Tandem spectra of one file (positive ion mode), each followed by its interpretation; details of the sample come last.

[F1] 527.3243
- 169.0447|10
- 179.0172|2
- 187.0591|7
- 211.1293|50 (C10H20NaO3+)
- 212.1382|4
- 229.1395|2
- 245.1066|2
- 295.1494|2
- 329.1511|3
- 357.1880|63
- 358.1866|6
- 381.2591|75 (C20H38NaO5+)
- 382.2605|16
- 383.2710|2
- 398.2344|2
- 527.3193|100 (C26H48NaO9+ precursor)
Annotation: Likely Rha-C10-C10, CCCCCCCC(CC(=O)O)OC(=O)CC(CCCCCCC)OC1OC(C)C(O)C(O)C1O or a close isomer (C26H48O9, [M+Na]+). Class: Fatty Acyls. Estimated probability 0.80. Eluted at 5.3 min.
Possible structures for C26H48O9 [M+Na]+ (probability): Rha-C10-C10, CCCCCCCC(CC(=O)O)OC(=O)CC(CCCCCCC)OC1OC(C)C(O)C(O)C1O, p=80% | something else, p=20%

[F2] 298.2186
- 120.0633|2
- 145.0487|3
- 146.0593|5 (C9H8NO+)
- 156.0777|2
- 158.0540|4
- 159.0677|40
- 160.0700|6
- 168.8217|2
- 172.0769|36 (C11H10NO+)
- 173.0843|3
- 176.0698|2
- 183.0643|2
- 184.0778|15 (C12H10NO+)
- 185.0814|12
- 186.0959|8
- 188.0554|3
- 196.0755|5
- 197.0802|5
- 198.0872|5
- 210.0906|9
- 211.1018|3
- 213.1138|2
- 222.0927|2
- 224.1111|5
- 225.1141|4
- 228.1410|2
- 296.2017|33
- 298.2181|100 (C20H28NO+ precursor)
Annotation: Ion formula probably C20H28NO+. A better scan would help confirm this. Estimated probability 0.80. Eluted at 4.9 min.

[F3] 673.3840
- 111.0418|4 (C4H8NaO2+)
- 161.1268|3
- 169.0442|3
- 174.0460|3
- 188.0573|3
- 203.0196|4 (C7H7O7+)
- 205.0956|3
- 211.1304|17
- 229.0717|6 (C10H13O6+)
- 253.1546|4
- 263.0565|7 (C13H11O6+)
- 308.1594|4
- 315.1033|61
- 316.1031|5
- 333.1214|9
- 381.2611|66
- 382.2559|12
- 382.3930|5
- 391.1338|4
- 407.1877|4
- 423.2666|3 (C22H40NaO6+)
- 475.2178|3
- 503.2505|29
- 504.2522|4
- 527.3217|26
- 529.3097|5
- 569.3328|3
- 673.3762|100 (C32H58NaO13+ precursor)
Annotation: [M+Na]+ of C32H58O13; a weak lead is Rha-Rha-C10-C10, CCCCCCCC(CC(=O)O)OC(=O)CC(CCCCCCC)OC1OC(C)C(O)C(O)C1OC1OC(C)C(O)C(O)C1O or something close to it. Class: Fatty Acyls. Estimated probability 0.62. Eluted at 4.9 min.
Possible structures for C32H58O13 [M+Na]+ (probability): Rha-Rha-C10-C10, CCCCCCCC(CC(=O)O)OC(=O)CC(CCCCCCC)OC1OC(C)C(O)C(O)C1OC1OC(C)C(O)C(O)C1O, p=62% | CCCCCCCC(CC(=O)O)OC(=O)CC(CCCCCCC)OC1OC(C)C(O)C(OC2OC(C)C(O)C(O)C2O)C1O, p=6% | CCCCCCCC(CC(=O)O)OC(=O)CC(CCCCCCC)OC1(OC2OC(C)C(O)C(O)C2O)COC(C)C(O)C1O, p=5% | CCCCCC(C)C(CC(=O)O)OC(=O)CC(OC1OC(C)C(O)C(O)C1OC1OC(C)C(O)C(O)C1O)C(C)CCCCC, p=4% | something else, p=23%

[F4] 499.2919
- 130.0836|7
- 143.0788|8
- 169.0484|14
- 183.0963|51
- 184.0668|5
- 195.0528|6
- 211.1291|20 (C10H20NaO3+)
- 283.2479|4
- 286.1899|5
- 288.1921|6
- 299.1707|4 (C12H27O8+)
- 329.1543|57 (C14H26NaO7+)
- 330.1546|11
- 353.2314|47
- 354.2382|17
- 357.1922|10
- 358.1843|7
- 363.1352|6
- 499.2868|100 (C24H44NaO9+ precursor)
Annotation: [M+Na]+ of C24H44O9; a weak lead is CCCCCCCC(CC(=O)O)OC(=O)CC(CCCCC)OC1OC(C)C(O)C(O)C1O or something close to it. Estimated probability 0.52. Eluted at 4.8 min.
Possible structures for C24H44O9 [M+Na]+ (probability): CCCCCCCC(CC(=O)O)OC(=O)CC(CCCCC)OC1OC(C)C(O)C(O)C1O, p=14% | CCCCCCCC(CC(=O)OC(CCCCC)CC(=O)O)OC1OC(C)C(O)C(O)C1O (in silico), p=5% | something else, p=81%

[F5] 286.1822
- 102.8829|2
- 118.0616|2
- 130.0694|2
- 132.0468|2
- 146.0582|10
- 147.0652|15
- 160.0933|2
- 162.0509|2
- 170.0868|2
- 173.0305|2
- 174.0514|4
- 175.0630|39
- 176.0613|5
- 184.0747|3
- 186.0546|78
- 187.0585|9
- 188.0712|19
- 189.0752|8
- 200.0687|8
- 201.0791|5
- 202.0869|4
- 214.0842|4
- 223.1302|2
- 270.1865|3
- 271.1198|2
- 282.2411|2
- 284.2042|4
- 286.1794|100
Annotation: Probably not a sample metabolite as such: calcium adduct ion, CaC15H29NNa+. Estimated probability 0.79. Eluted at 5.2 min.

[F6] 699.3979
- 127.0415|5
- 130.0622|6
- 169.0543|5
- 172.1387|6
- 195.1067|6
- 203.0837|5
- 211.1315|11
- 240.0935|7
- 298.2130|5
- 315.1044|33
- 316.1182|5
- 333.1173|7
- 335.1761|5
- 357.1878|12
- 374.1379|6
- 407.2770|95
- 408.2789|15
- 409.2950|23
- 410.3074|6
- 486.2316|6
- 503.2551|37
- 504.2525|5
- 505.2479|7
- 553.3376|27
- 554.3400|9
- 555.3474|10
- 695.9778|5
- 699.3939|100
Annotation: Likely formula C34H60O13 ([M+Na]+, ion C34H60NaO13+). Class: Fatty Acyls. Estimated probability 0.93. Eluted at 5.2 min.
Possible structures for C34H60O13 [M+Na]+ (probability): CCCCCCCC=CC(CC(=O)O)OC(=O)CC(CCCCCCC)OC1OC(C)C(O)C(O)C1OC1OC(C)C(O)C(O)C1O (in silico), p=12% | something else, p=88%

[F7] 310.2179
- 129.0680|7 (C10H9+)
- 154.0620|5
- 158.0591|11 (C10H8NO+)
- 159.0665|75
- 172.0745|100 (C11H10NO+)
- 173.0805|16
- 174.0546|11
- 175.0584|16
- 176.0786|6
- 183.0649|17
- 184.0734|19
- 186.0916|17 (C12H12NO+)
- 188.0737|8
- 196.0763|22 (C13H10NO+)
- 197.0789|11
- 198.0856|15
- 200.0927|6
- 201.0719|5
- 207.1181|5 (C16H15+)
- 210.0910|29 (C14H12NO+)
- 214.1278|6
- 224.1052|10 (C15H14NO+ loss of C6H14)
- 227.1082|6
- 245.1066|7
- 263.1133|8
- 268.1990|7
- 276.9224|7
- 310.2183|98 (C21H28NO+ precursor)
Annotation: Ion formula probably C21H28NO+. A better scan would help confirm this. Estimated probability 0.74. Eluted at 5.1 min.

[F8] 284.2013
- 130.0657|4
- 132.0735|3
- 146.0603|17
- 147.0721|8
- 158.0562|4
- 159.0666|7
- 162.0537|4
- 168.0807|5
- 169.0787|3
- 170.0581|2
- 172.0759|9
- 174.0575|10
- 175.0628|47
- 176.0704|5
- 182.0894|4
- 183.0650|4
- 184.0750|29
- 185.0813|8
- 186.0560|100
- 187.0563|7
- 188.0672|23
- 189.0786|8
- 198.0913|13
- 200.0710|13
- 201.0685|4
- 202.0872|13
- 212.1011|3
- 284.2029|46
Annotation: Probably not a sample metabolite as such: calcium adduct ion, CaC13H30N3O+. Estimated probability 0.91. Eluted at 4.8 min.

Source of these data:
Source: Pseudomonas aeruginosa
Mass spectrometer: microTOF LC
This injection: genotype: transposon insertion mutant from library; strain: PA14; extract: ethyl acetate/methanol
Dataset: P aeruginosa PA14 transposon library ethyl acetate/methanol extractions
Keywords: proteomics
MassIVE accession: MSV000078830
